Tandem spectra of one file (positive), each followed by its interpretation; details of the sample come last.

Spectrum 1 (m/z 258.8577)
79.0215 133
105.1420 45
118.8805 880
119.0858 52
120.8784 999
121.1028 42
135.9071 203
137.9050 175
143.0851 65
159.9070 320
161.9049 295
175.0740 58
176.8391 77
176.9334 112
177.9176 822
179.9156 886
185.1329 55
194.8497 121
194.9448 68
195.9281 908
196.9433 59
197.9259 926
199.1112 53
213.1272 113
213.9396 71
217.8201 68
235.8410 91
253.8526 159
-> Likely inorganic or metal-containing ion. Retention 0.7 min.

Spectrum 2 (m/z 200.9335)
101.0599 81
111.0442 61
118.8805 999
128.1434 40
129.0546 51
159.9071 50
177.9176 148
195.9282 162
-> Likely inorganic or metal-containing ion. Retention 0.7 min.

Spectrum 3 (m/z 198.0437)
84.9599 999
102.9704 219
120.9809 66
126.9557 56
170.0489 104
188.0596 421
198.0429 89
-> Likely calcium adduct ion: CaC7H12NO3+. Retention 2.7 min.

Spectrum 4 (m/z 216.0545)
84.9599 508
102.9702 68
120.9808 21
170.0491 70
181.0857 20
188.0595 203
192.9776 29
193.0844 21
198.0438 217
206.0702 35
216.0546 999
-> Likely calcium adduct ion: CaC7H14NO4+. Retention 2.7 min.

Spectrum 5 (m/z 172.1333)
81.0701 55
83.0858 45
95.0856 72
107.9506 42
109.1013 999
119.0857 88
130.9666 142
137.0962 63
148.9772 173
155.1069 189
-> C9H18NO2+; most likely C9H14O2 as [M+NH4]+. No structure assigned. Retention 5.9 min.
Peak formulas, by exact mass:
m/z 81.0701 C6H9+ (C3H9NO2 lost)
m/z 83.0858 C6H11+ (C3H7NO2 lost)
m/z 95.0856 C7H11+ (C2H7NO2 lost)
m/z 109.1013 C8H13+ (CH5NO2 lost)
m/z 119.0857 C9H11+ (2 H2O + NH3 lost)
m/z 137.0962 C9H13O+ (H2O + NH3 lost)
m/z 155.1069 C9H15O2+ (NH3 lost)

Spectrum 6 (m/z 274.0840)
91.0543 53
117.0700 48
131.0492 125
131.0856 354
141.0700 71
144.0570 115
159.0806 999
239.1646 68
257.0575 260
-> Ion formula probably C11H17NO5P+. Retention 7.3 min.
Peak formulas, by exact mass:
m/z 91.0543 C7H7+ (C4H10NO5P lost)
m/z 117.0700 C9H9+ (C2H8NO5P lost)
m/z 131.0492 C9H7O+ (C2H10NO4P lost)
m/z 131.0856 C10H11+ (CH6NO5P lost)
m/z 141.0700 C11H9+ (H8NO5P lost)
m/z 257.0575 C11H14O5P+ (NH3 lost)

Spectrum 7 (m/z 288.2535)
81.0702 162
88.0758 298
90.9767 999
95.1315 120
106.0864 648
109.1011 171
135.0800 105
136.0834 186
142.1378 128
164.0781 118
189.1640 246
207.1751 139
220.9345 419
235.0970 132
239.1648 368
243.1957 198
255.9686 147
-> C16H34NO3+; most likely C16H33NO3 as [M+H]+. No structure assigned. Retention 9.0 min.

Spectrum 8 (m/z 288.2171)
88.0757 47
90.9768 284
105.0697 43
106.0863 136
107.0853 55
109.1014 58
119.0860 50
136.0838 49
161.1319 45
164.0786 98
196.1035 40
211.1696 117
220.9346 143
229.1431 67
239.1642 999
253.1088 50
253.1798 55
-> C15H30NO4+; most likely C15H26O4 as [M+NH4]+. No structure assigned. Retention 9.0 min.
Peak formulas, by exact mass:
m/z 105.0697 C8H9+ (C7H21NO4 lost)
m/z 107.0853 C8H11+ (C7H19NO4 lost)
m/z 109.1014 C8H13+ (C7H17NO4 lost)
m/z 119.0860 C9H11+ (C6H19NO4 lost)
m/z 161.1319 C12H17+ (C3H13NO4 lost)
m/z 211.1696 C13H23O2+ (C2H7NO2 lost)
m/z 229.1431 C12H21O4+ (C3H9N lost)
m/z 239.1642 C14H23O3+ (CH7NO lost)
m/z 253.1798 C15H25O3+ (H2O + NH3 lost)

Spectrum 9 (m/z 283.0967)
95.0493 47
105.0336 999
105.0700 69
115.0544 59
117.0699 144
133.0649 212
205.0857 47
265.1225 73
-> C17H15O4+; most likely C17H14O4 as [M+H]+. No structure assigned. Retention 9.3 min.
Peak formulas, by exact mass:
m/z 95.0493 C6H7O+ (C11H8O3 lost)
m/z 105.0336 C7H5O+ (C10H10O3 lost)
m/z 105.0700 C8H9+ (C9H6O4 lost)
m/z 115.0544 C9H7+ (C8H8O4 lost)
m/z 117.0699 C9H9+ (C8H6O4 lost)
m/z 133.0649 C9H9O+ (C8H6O3 lost)

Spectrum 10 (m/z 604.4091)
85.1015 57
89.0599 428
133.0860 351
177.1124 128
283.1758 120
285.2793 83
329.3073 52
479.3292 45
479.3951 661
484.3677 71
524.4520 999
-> Ion formula probably C28H62NO10S+. This spectrum alone may not be enough to confirm it. Retention 9.6 min.
Ranked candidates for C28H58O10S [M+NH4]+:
CCCCCCCCCCCCCCCCOCCOCCOCCOCCOCCOCCOS(=O)(=O)O, p=0.30
other, p=0.70
Peak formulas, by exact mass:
m/z 85.1015 C6H13+
m/z 89.0599 C4H9O2+
m/z 133.0860 C6H13O3+
m/z 177.1124 C8H17O4+
m/z 283.1758 C12H27O7+
m/z 285.2793 C18H37O2+
m/z 479.3951 C26H55O7+ (C2H7NO3S lost)

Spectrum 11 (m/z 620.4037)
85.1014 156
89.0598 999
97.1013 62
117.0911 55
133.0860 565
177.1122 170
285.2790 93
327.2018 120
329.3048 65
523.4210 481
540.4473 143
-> Tentatively CCCCCCCCCCCCCCOCCOCCOCCOCCOCCOCCOCCOS(=O)(=O)O or a related isomer (C28H58O11S, [M+NH4]+). Likely class: Organic sulfuric acids and derivatives. Retention 9.7 min.
Ranked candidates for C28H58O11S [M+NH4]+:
CCCCCCCCCCCCCCOCCOCCOCCOCCOCCOCCOCCOS(=O)(=O)O, p=0.43
other, p=0.57
Peak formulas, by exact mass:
m/z 85.1014 C6H13+
m/z 89.0598 C4H9O2+
m/z 97.1013 C7H13+
m/z 117.0911 C6H13O2+
m/z 133.0860 C6H13O3+
m/z 177.1122 C8H17O4+
m/z 285.2790 C18H37O2+
m/z 327.2018 C14H31O8+
m/z 329.3048 C20H41O3+
m/z 523.4210 C28H59O8+ (H3NO3S lost)

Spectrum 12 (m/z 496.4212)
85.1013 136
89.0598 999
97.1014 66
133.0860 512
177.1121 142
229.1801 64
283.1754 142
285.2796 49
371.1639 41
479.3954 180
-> Tentatively 3,6,9,12,15,18-Hexaoxadotriacontan-1-ol, CCCCCCCCCCCCCCOCCOCCOCCOCCOCCOCCO or a related isomer (C26H54O7, [M+NH4]+). Likely class: Organooxygen compounds. Retention 9.7 min.
Ranked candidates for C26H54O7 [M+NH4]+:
3,6,9,12,15,18-Hexaoxadotriacontan-1-ol, CCCCCCCCCCCCCCOCCOCCOCCOCCOCCOCCO, p=0.36
other, p=0.64
Peak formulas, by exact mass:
m/z 85.1013 C6H13+
m/z 97.1014 C7H13+
m/z 229.1801 C13H25O3+
m/z 283.1754 C12H27O7+
m/z 479.3954 C26H55O7+ (NH3 lost)

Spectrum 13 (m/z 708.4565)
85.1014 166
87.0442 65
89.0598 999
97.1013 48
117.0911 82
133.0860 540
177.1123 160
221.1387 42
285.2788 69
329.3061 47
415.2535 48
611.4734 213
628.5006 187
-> Tentatively CCCCCCCCCCCCCCOCCOCCOCCOCCOCCOCCOCCOCCOCCOS(=O)(=O)O or a related isomer (C32H66O13S, [M+NH4]+). Retention 9.8 min.
Ranked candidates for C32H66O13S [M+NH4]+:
CCCCCCCCCCCCCCOCCOCCOCCOCCOCCOCCOCCOCCOCCOS(=O)(=O)O, p=0.47
other, p=0.53
Peak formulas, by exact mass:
m/z 85.1014 C6H13+
m/z 87.0442 C4H7O2+
m/z 89.0598 C4H9O2+
m/z 97.1013 C7H13+
m/z 117.0911 C6H13O2+
m/z 133.0860 C6H13O3+
m/z 177.1123 C8H17O4+
m/z 221.1387 C10H21O5+
m/z 285.2788 C18H37O2+
m/z 329.3061 C20H41O3+
m/z 415.2535 C18H39O10+
m/z 611.4734 C32H67O10+ (H3NO3S lost)

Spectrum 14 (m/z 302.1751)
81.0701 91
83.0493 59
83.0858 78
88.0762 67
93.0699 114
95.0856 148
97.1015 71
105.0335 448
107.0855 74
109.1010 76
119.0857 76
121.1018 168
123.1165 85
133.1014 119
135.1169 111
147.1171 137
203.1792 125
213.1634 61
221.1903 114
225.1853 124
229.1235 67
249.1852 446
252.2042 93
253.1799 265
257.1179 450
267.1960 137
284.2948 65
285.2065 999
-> Precursor loses C2H7N to 257.1179. Low-mass fragments fit 147.1171 C11H15+, 135.1169 C10H15+, 133.1014 C10H13+, 123.1165 C9H15+, 121.1018 C9H13+, 119.0857 C9H11+, 109.1010 C8H13+, 107.0855 C8H11+, 97.1015 C7H13+, 95.0856 C7H11+, 93.0699 C7H9+, 88.0762 C4H10NO+, 83.0858 C6H11+, 83.0493 C5H7O+, 81.0701 C6H9+. Retention 9.8 min.

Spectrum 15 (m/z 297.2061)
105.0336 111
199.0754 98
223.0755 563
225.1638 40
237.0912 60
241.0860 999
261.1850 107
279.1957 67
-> Composition C17H29O4+; not identified further. A better scan would help confirm this. Much of the strong signal is not assigned to this ion. Retention 9.8 min.

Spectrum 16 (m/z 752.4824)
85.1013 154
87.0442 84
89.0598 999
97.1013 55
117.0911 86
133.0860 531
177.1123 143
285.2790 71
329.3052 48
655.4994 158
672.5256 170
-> Tentatively CCCCCCCCCCCCCCOCCOCCOCCOCCOCCOCCOCCOCCOCCOCCOS(=O)(=O)O or a related isomer (C34H70O14S, [M+NH4]+). Retention 9.9 min.
Ranked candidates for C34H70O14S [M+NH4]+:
CCCCCCCCCCCCCCOCCOCCOCCOCCOCCOCCOCCOCCOCCOCCOS(=O)(=O)O, p=0.57
other, p=0.43
Peak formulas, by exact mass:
m/z 85.1013 C6H13+
m/z 87.0442 C4H7O2+
m/z 89.0598 C4H9O2+
m/z 97.1013 C7H13+
m/z 117.0911 C6H13O2+
m/z 133.0860 C6H13O3+
m/z 177.1123 C8H17O4+
m/z 285.2790 C18H37O2+
m/z 329.3052 C20H41O3+
m/z 655.4994 C34H71O11+ (H3NO3S lost)

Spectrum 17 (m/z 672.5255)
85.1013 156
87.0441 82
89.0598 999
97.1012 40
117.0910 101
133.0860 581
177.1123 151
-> C34H74NO11+; most likely C34H70O11 as [M+NH4]+. No structure assigned. Retention 9.9 min.
Ranked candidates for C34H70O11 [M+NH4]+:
CCCCCCCCCCCCCCOCCOCCOCCOCCOCCOCCOCCOCCOCCOCCO, p=0.28
CCCCCCCCCCCCC(C)OCCOCCOCCOCCOCCOCCOCCOCCOCCOCCO (in silico), p=0.05
other, p=0.67
Peak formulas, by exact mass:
m/z 85.1013 C6H13+
m/z 87.0441 C4H7O2+
m/z 89.0598 C4H9O2+
m/z 97.1012 C7H13+
m/z 117.0910 C6H13O2+
m/z 133.0860 C6H13O3+
m/z 177.1123 C8H17O4+

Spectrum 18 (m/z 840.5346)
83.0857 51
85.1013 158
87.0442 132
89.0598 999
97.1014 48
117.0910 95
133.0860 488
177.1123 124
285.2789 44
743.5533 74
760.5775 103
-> Tentatively CCCCCCCCCCCCCCOCCOCCOCCOCCOCCOCCOCCOCCOCCOCCOCCOCCOS(=O)(=O)O or a related isomer (C38H78O16S, [M+NH4]+). Retention 9.9 min.
Ranked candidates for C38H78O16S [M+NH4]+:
CCCCCCCCCCCCCCOCCOCCOCCOCCOCCOCCOCCOCCOCCOCCOCCOCCOS(=O)(=O)O, p=0.64
other, p=0.36
Peak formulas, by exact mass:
m/z 83.0857 C6H11+
m/z 85.1013 C6H13+
m/z 87.0442 C4H7O2+
m/z 89.0598 C4H9O2+
m/z 97.1014 C7H13+
m/z 117.0910 C6H13O2+
m/z 133.0860 C6H13O3+
m/z 177.1123 C8H17O4+
m/z 285.2789 C18H37O2+
m/z 743.5533 C38H79O13+ (H3NO3S lost)

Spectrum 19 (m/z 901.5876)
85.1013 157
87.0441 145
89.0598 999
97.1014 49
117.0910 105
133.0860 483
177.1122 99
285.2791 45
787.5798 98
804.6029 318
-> Low-mass fragments fit 133.0860 C6H13O3+, 117.0910 C6H13O2+, 89.0598 C4H9O2+, 87.0441 C4H7O2+, 85.1013 C6H13+. Possible markers: 133.0860 (polyethylene glycol unit), 89.0598 (polyethylene glycol unit). Retention 10.0 min.

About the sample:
Source given for the study: environmental samples
Instrument: Q Exactive
Study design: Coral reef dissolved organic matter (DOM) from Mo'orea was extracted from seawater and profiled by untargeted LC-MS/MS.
Setting: coral reef, Mo'orea
Material: seawater DOM (PPL extract)
Method: Q Exactive LC-MS/MS, PPL extract
Data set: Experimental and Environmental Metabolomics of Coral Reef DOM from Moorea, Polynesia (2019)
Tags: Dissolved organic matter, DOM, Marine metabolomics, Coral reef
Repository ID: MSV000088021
